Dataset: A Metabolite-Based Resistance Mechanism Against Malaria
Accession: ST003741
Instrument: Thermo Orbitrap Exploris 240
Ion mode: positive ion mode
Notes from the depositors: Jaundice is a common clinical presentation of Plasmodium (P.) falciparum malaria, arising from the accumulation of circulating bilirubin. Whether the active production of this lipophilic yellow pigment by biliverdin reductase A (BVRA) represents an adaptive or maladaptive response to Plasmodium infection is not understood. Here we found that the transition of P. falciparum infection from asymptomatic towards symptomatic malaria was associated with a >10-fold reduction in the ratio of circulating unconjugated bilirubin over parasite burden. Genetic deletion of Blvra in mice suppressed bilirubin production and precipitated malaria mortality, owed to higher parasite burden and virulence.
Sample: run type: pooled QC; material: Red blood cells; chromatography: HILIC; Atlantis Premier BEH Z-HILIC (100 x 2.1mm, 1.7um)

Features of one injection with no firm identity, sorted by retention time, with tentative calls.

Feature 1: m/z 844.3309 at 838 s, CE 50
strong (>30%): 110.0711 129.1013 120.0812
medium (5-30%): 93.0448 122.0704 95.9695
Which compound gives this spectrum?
Low-mass fragments fit 110.0711 C5H8N3+, 93.0448 C5H5N2+. The spectrum may be mixed.

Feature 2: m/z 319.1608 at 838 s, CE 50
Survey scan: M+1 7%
strong (>30%): 84.0808 [C5H10N+] 129.1027 [C6H13N2O+]
medium (5-30%): 161.7411 135.7868 91.6062 75.2698
What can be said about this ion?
Likely formula C12H22N4O6 ([M+H]+, ion C12H23N4O6+).
Possible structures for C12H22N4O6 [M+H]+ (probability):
  glycylaspartyllysine, NCCCCC(NC(=O)C(CC(=O)O)NC(=O)CN)C(=O)O: 0.09
  aspartylglycyllysine, NCCCCC(NC(=O)CNC(=O)C(N)CC(=O)O)C(=O)O: 0.04
  other: 0.87

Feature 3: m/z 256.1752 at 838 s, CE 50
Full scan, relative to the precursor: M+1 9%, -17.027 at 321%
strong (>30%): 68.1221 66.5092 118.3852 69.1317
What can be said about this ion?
The ion is C10H26NO6+. Another ion of the same compound would help confirm this. Much of the strong signal is not assigned to this ion.

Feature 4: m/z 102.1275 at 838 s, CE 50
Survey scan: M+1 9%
strong (>30%): 102.1277 [C6H16N+ precursor]
medium (5-30%): 74.0965 [C4H12N+ (loss of C2H4)] 58.0652 [C3H8N+ (loss of C3H8)]
weak (<5%): 52.5986 49.1417
Identity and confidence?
Likely formula C6H15N ([M+H]+, ion C6H16N+). Likely class: Organonitrogen compounds.
Possible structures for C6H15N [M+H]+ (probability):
  Triethylamine, CCN(CC)CC: 0.49
  other: 0.51

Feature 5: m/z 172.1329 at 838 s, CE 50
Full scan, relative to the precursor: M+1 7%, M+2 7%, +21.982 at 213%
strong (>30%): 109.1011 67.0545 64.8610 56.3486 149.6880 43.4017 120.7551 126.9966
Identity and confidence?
The ion is C9H18NO2+. Much of the strong signal is not assigned to this ion.

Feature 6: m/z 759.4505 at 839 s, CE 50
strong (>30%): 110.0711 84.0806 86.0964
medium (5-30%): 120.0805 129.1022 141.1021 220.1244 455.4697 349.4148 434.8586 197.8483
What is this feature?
Low-mass fragments fit 141.1021 C7H13N2O+, 129.1022 C6H13N2O+, 120.0805 C8H10N+, 110.0711 C5H8N3+, 86.0964 C5H12N+, 84.0806 C5H10N+. The spectrum may be mixed.

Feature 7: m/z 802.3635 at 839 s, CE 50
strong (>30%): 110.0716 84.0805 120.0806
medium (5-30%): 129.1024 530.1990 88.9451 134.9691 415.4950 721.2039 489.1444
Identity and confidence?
Low-mass fragments fit 129.1024 C6H13N2O+, 120.0806 C8H10N+, 110.0716 C5H8N3+, 84.0805 C5H10N+.

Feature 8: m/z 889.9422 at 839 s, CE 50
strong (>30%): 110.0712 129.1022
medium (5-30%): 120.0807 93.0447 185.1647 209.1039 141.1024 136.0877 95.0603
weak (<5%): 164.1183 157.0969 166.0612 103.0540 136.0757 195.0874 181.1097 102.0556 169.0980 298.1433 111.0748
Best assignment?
Low-mass fragments fit 141.1024 C7H13N2O+, 129.1022 C6H13N2O+, 120.0807 C8H10N+, 110.0712 C5H8N3+, 95.0603 C5H7N2+, 93.0447 C5H5N2+.
